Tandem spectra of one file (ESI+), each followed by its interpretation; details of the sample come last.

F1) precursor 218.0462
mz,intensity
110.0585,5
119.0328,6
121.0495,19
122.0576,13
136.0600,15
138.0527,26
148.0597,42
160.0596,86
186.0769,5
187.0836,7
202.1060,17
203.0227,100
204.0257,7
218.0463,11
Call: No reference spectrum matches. Ranked ion formulas (unconfirmed): C8H12NO4S+ (71% of fragment height). The first would be C8H11NO4S as [M+H]+. Assuming C8H12NO4S+: main product ions: 160.0596 C6H10NO4+, 148.0597 C5H10NO4+, 138.0527 C7H8NO2+, 136.0600 C4H10NO4+, 122.0576 C7H8NO+, 121.0495 C4H9O4+, 119.0328 C4H7O4+, 110.0585 C6H8NO+. Retention time: 19 s.

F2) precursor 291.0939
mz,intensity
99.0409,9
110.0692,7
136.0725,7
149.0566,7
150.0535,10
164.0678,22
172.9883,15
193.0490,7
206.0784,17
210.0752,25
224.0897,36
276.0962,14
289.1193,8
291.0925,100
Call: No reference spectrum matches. No confident formula. Retention time: 25 s.

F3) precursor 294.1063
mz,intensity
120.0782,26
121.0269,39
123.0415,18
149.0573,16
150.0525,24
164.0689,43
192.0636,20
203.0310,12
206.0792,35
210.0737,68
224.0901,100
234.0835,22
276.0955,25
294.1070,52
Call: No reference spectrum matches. Ranked ion formulas (unconfirmed): C13H16N3O5+ (96% of fragment height). Mass differences fit H2O to 276.0955, C2H4O2 to 234.0835. Retention time: 29 s.

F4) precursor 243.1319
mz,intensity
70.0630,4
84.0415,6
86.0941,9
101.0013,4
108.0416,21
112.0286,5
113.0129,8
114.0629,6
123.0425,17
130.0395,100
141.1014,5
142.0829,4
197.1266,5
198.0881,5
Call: Ion C11H19N2O4+, likely [M+H]+ of C11H18N2O4; structure open. A better scan would help confirm this. Retention time: 34 s.
Fragment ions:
123.0425 = C7H7O2+ (loss of C4H12N2O2)
141.1014 = C7H13N2O+ (loss of C4H6O3)
197.1266 = C10H17N2O2+ (loss of CH2O2)

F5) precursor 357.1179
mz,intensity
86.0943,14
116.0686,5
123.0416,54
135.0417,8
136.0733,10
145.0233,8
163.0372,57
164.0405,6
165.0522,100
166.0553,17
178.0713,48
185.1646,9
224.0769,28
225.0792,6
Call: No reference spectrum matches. No confident formula. By mass alone: 116.0686 C5H10NO2+, 86.0943 C5H12N+. Retention time: 44 s.

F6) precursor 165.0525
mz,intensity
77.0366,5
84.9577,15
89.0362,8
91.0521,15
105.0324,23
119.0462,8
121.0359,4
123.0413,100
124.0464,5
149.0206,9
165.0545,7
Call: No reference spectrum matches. No confident formula. Mass differences fit C2H2O to 123.0413, C2H2O3 to 91.0521. Retention time: 77 s.

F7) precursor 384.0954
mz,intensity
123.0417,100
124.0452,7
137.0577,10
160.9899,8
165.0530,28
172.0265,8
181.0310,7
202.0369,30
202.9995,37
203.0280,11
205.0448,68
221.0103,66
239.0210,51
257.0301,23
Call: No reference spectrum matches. No confident formula. Retention time: 80 s.

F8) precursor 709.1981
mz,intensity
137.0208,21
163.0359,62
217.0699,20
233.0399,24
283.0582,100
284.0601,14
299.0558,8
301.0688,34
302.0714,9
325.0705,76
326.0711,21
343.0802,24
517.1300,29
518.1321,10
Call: Ion C32H37O18+, likely [M+H]+ of C32H36O18; structure open. Retention time: 146 s.
Fragment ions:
137.0208 = C7H5O3+
217.0699 = C9H13O6+
283.0582 = C16H11O5+
299.0558 = C9H15O11+
301.0688 = C16H13O6+
343.0802 = C18H15O7+
517.1300 = C25H25O12+ (loss of C7H12O6)

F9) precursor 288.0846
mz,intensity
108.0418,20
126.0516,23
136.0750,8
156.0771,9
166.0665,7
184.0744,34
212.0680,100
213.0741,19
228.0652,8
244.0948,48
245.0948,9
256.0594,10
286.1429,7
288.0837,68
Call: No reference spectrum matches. No confident formula. Mass differences fit CO2 to 244.0948. Retention time: 147 s.

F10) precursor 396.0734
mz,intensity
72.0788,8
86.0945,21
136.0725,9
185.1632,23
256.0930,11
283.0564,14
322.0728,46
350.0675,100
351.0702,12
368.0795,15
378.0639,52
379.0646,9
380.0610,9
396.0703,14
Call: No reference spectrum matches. Ranked ion formulas (unconfirmed): C16H16FN3O6P+ (86% of fragment height). Mass differences fit CH2O2 to 350.0675, C2H2O3 to 322.0728. By mass alone: 86.0945 C5H12N+, 72.0788 C4H10N+. Commonly read as 86.0945 (leucine or isoleucine immonium), though other structures fit. Retention time: 154 s.

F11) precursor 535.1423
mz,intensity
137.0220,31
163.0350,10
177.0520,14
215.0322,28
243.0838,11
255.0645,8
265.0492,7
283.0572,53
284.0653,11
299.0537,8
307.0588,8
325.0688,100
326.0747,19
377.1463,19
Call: Best ion formula, uncertain: C25H27O13+. Retention time: 157 s.
Fragment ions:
137.0220 = C7H5O3+
177.0520 = C10H9O3+
215.0322 = C12H7O4+
243.0838 = C11H15O6+
255.0645 = C15H11O4+
283.0572 = C16H11O5+
299.0537 = C16H11O6+
307.0588 = C18H11O5+
325.0688 = C18H13O6+

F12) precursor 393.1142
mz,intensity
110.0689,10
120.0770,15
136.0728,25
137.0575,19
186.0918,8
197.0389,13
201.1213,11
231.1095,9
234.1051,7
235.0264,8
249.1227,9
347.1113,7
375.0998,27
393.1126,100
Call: Ion C17H22NaO9+, likely [M+Na]+ of C17H22O9; structure open. Likely class: Organooxygen compounds. Another ion of the same compound would help confirm this. Retention time: 159 s.
Fragment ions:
137.0575 = C8H9O2+
197.0389 = C7H10NaO5+ (loss of C10H12O4)
201.1213 = C12H18NaO+ (loss of C5H4O8)
375.0998 = C17H20NaO8+ (loss of H2O)
393.1126 = precursor

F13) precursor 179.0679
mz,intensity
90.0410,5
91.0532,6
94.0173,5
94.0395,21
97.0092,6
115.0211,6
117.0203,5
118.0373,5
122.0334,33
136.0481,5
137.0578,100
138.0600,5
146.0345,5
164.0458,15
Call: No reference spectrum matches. No confident formula. Mass differences fit C2H2O to 137.0578. By mass alone: 91.0532 C7H7+. Retention time: 168 s.

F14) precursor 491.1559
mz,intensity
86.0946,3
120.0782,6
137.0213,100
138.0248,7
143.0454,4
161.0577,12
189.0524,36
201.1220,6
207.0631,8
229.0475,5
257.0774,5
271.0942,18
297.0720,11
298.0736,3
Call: Best ion formula, uncertain: C24H27O11+. Retention time: 172 s.
Fragment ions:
137.0213 = C7H5O3+
161.0577 = C10H9O2+
189.0524 = C11H9O3+
207.0631 = C11H11O4+
229.0475 = C13H9O4+
257.0774 = C15H13O4+
271.0942 = C16H15O4+
297.0720 = C17H13O5+ (loss of C7H14O6)

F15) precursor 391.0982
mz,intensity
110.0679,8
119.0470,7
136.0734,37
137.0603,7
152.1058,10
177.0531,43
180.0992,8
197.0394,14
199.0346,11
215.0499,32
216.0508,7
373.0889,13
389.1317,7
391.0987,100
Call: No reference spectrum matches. No confident formula. Retention time: 181 s.

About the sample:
Organism or sample type: Homo sapiens
Acquired on: maXis
Preparation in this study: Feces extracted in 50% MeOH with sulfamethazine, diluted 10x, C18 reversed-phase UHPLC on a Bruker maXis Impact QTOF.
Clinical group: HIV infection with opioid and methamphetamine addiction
Method: C18 RP-UHPLC, Bruker maXis Impact
Extract: 50% methanol
Material: feces
Treatment: no buffer
Dataset: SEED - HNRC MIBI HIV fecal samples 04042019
Tags: CMI, SEED, HIV, fecal, Human
